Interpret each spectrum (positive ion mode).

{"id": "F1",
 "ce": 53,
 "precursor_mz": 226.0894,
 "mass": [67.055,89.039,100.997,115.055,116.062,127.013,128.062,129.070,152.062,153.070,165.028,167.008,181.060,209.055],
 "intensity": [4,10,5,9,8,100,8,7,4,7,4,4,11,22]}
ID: No annotation. The spectrum may be mixed. Eluted at 116 s.

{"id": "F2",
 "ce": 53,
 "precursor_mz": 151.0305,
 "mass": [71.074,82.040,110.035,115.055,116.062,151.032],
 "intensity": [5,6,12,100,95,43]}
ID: Best ion formula, uncertain: C9H8Cl+. Estimated probability 0.73. Eluted at 123 s.
Fragment ions: 151.032: precursor; 116.062: C9H8+•; 115.055: C9H7+ (HCl lost)

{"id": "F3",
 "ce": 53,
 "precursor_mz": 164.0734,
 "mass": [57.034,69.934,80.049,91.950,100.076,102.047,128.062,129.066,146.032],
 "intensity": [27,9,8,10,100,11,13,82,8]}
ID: Ion formula C6H14NO2S+; adduct and structure open. A better scan would help confirm this. Estimated probability 0.91. Eluted at 126 s.
Fragment ions: 100.076: C5H10NO+ (CH4OS lost); 80.049: C5H6N+ (CH8O2S lost); 57.034: C3H5O+

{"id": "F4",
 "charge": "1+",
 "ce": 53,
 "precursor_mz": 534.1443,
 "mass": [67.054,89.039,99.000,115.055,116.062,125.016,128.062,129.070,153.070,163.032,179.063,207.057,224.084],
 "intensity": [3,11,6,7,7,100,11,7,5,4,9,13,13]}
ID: No annotation. Eluted at 132 s.

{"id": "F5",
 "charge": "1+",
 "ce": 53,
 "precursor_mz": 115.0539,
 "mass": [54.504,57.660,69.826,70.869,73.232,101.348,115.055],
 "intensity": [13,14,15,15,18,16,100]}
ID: Ion formula C9H7+; adduct and structure open. A better scan would help confirm this. Eluted at 136 s.

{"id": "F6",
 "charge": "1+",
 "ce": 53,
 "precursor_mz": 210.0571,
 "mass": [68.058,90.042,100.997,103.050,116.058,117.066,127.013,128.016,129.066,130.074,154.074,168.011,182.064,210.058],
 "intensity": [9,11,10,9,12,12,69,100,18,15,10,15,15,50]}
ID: Likely iron adduct ion: FeC9H16NO+. Estimated probability 0.92. Eluted at 139 s.

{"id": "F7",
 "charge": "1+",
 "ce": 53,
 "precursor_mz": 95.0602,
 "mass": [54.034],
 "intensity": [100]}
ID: Ion formula C5H7N2+; adduct and structure open. A better scan would help confirm this. Estimated probability 0.98. Eluted at 141 s.
Fragment ions: 54.034: C3H4N+ (C2H3N lost)

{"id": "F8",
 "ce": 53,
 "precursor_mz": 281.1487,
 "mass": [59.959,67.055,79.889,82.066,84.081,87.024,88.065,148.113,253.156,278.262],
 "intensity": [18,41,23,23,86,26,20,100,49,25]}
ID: Neutral losses: CO to 253.156. Candidate ion formulas, none certain: C14H21N2O4+, score 0.71. Under C14H21N2O4+: fragments: 253.156 C13H21N2O3+, 148.113 C10H14N+, 84.081 C5H10N+, 82.066 C5H8N+, 67.055 C5H7+. Eluted at 152 s.

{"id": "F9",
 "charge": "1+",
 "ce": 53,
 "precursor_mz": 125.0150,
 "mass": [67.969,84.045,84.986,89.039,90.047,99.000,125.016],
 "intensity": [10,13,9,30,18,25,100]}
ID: Best ion formula, uncertain: C7H6Cl+. Estimated probability 0.74. Eluted at 155 s.
Possible structures (probability): 1-chlorohept-1-en-3,5-diyne, CC#CC#CC=CCl as [M+H]+ (0.07); (2-chlorophenyl)methanol, OCc1ccccc1Cl as [M+H-H2O]+ (0.03); not listed (0.90)
Fragment ions: 125.016: precursor; 99.000: C5H4Cl+ (C2H2 lost); 90.047: C7H6+•; 89.039: C7H5+ (HCl lost)

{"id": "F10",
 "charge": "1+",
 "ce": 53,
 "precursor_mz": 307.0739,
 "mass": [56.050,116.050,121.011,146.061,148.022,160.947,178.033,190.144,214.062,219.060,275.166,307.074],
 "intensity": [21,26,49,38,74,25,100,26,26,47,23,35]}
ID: Best ion formula, uncertain: C14H15N2O4S+. A better scan would help confirm this. Estimated probability 0.69. Eluted at 155 s.
Fragment ions: 307.074: precursor; 219.060: C11H11N2OS+ (C3H4O3 lost); 178.033: C9H8NOS+; 148.022: C8H6NS+; 146.061: C9H8NO+; 121.011: C7H5S+; 116.050: C8H6N+; 56.050: C3H6N+

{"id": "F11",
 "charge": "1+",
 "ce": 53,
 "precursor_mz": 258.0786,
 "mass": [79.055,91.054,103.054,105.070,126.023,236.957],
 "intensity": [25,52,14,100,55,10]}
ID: C11H16NO4S+; most likely C11H15NO4S as [M+H]+. No structure assigned. Estimated probability 0.80. Eluted at 158 s.
Possible structures for C11H15NO4S [M+H]+ (probability): O=C(CCc1ccccc1)NCCS(=O)(=O)O (in silico) (0.09); not listed (0.91)
Fragment ions: 126.023: C2H8NO3S+; 105.070: C8H9+; 103.054: C8H7+; 91.054: C7H7+; 79.055: C6H7+

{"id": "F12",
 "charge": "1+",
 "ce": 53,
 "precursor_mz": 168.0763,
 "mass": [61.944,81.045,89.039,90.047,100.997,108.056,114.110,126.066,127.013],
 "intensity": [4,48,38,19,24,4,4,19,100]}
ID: Best ion formula, uncertain: C7H10N3O2+. Much of the strong signal is not assigned to this ion. The spectrum may be mixed. Eluted at 159 s.

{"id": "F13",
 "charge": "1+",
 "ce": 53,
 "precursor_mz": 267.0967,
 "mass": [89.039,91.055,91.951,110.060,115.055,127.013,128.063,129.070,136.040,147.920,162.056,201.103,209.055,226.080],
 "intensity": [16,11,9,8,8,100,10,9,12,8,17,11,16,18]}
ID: Not annotated. Eluted at 159 s.

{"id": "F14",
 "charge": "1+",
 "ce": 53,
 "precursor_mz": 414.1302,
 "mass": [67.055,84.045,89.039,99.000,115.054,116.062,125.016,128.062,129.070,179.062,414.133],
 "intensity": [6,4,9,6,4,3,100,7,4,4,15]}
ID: Candidate ion formulas, none certain: C18H25NO8P+, score 0.80; C19H25ClNO7+, score 0.20. Under C18H25NO8P+: fragment formulas: 129.070 C10H9+, 115.054 C9H7+, 89.039 C7H5+, 84.045 C4H6NO+, 67.055 C5H7+. Eluted at 168 s.

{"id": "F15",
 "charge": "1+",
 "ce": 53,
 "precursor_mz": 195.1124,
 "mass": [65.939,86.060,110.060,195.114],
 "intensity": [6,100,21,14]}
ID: C10H15N2O2+; most likely C10H14N2O2 as [M+H]+. No structure assigned. Estimated probability 0.75. Eluted at 169 s.
Possible structures for C10H14N2O2 [M+H]+ (probability): N-[2-(4-aminophenoxy)ethyl]acetamide, CC(=O)NCCOc1ccc(N)cc1 (0.07); N-[2-(4-hydroxyanilino)ethyl]acetamide, CC(=O)NCCNc1ccc(O)cc1 (0.05); not listed (0.88)
Fragment ions: 195.114: precursor; 110.060: C6H8NO+ (C4H7NO lost); 86.060: C4H8NO+

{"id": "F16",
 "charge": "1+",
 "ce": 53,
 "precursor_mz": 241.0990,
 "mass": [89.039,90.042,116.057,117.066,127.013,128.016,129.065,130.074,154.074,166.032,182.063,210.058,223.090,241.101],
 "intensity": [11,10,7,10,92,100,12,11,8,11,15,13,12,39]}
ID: Likely iron adduct ion: FeC10H21N2O+. A better scan would help confirm this. Estimated probability 0.88. Eluted at 172 s.

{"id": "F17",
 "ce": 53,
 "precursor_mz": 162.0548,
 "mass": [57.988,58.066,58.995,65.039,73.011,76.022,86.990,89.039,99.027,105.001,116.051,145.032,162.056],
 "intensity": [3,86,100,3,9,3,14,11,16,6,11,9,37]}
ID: No confident match or formula. The spectrum may be mixed. Eluted at 172 s.

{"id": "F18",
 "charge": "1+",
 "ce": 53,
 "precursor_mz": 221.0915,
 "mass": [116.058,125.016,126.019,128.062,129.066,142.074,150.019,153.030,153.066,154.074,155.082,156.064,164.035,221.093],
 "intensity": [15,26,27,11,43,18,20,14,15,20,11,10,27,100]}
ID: Ion formula C13H15ClN+; adduct and structure open. What was isolated is the M+1 isotope of that ion. Eluted at 182 s.

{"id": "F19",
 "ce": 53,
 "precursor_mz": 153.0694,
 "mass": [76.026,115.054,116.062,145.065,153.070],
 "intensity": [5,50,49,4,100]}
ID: Ion formula C12H9+; adduct and structure open. Eluted at 188 s.

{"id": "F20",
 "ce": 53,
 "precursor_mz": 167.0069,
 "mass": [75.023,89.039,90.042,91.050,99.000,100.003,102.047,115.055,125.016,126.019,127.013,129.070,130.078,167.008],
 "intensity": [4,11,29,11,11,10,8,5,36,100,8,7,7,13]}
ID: Not annotated. The spectrum may be mixed. Eluted at 191 s.

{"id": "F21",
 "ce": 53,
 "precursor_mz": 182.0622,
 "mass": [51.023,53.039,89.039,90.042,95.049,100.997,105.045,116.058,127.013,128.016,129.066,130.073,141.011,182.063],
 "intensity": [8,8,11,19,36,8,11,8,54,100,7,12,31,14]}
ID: Unassigned. Eluted at 191 s.

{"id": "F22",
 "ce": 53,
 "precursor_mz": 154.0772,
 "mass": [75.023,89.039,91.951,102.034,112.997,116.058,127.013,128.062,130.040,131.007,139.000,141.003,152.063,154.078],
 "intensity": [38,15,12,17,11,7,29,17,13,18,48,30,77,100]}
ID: Not annotated. The spectrum may be mixed. Eluted at 191 s.

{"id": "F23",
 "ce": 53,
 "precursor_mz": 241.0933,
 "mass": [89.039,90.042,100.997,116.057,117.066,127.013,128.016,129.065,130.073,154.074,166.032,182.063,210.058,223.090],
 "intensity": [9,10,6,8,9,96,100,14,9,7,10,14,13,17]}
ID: No annotation. The spectrum may be mixed. Eluted at 194 s.

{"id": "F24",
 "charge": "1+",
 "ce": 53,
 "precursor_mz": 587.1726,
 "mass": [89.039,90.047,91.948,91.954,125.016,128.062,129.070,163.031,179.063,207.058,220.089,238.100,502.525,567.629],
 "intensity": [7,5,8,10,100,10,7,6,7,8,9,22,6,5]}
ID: Candidate ion formulas, none certain: C23H36ClO15+, score 0.14. Eluted at 195 s.

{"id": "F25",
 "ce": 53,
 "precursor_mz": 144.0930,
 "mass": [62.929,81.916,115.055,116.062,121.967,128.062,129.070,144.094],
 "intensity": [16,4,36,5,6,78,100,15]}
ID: Not annotated. Eluted at 195 s.

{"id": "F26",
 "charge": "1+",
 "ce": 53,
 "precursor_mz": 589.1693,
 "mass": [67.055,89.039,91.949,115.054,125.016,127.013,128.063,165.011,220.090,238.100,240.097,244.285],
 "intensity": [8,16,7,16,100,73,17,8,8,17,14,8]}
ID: Candidate ion formulas, none certain: C33H28ClF2N2O4+, score 0.38. Eluted at 198 s.

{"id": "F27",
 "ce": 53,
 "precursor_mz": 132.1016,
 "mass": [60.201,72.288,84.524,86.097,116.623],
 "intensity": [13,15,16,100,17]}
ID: C6H14NO2+; most likely C6H13NO2 as [M+H]+. No structure assigned. Likely class: Carboxylic acids and derivatives. A better scan would help confirm this. Estimated probability 0.76. Eluted at 213 s.
Possible structures for C6H13NO2 [M+H]+ (probability): Isoleucine, CCC(C)C(N)C(=O)O (0.25); Leucine, CC(C)CC(N)C(=O)O (0.05); not listed (0.70)
Fragment ions: 86.097: C5H12N+ (CH2O2 lost)

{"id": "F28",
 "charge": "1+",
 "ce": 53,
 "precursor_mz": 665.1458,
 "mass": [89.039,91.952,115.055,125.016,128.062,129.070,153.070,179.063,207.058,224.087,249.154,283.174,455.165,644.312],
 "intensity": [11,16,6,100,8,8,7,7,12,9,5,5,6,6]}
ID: No confident match or formula. Eluted at 217 s.

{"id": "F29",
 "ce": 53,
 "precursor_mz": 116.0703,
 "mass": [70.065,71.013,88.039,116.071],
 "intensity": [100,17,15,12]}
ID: C5H10NO2+; most likely C5H9NO2 as [M+H]+. No structure assigned. Estimated probability 0.88. Eluted at 224 s.
Possible structures for C5H9NO2 [M+H]+ (probability): Proline, O=C(O)C1CCCN1 (0.41); not listed (0.59)
Fragment ions: 116.071: precursor; 88.039: C3H6NO2+ (C2H4 lost); 71.013: C3H3O2+ (C2H7N lost); 70.065: C4H8N+ (CH2O2 lost)

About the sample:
Source: Rattus norvegicus
Acquired on: Thermo Q Exactive Orbitrap
Treatment: fluoxetine
Health: control (group housed)
Material: serum
Time: 3 weeks treatment
Dose: 15 mg/kg/day
This injection: group: Control
Title: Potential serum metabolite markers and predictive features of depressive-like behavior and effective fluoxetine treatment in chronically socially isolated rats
